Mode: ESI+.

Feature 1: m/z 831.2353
peaks = [(147.0818, 12, "C10H11O+"), (287.0565, 100, "C15H11O6+"), (288.0585, 17), (535.1091, 17, "C24H23O14+"), (536.1132, 5), (813.2281, 8, "C39H41O19+ (H2O lost)")]
Assignment: Ion formula probably C39H43O20+. Elutes at 4.6 min.

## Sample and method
Source given for the study: food metagenome
Instrument: maXis
This injection: method: dilution 1x; material: big bertha green bell pepper
Data set: GFOP - subsets - Qemistree
MassIVE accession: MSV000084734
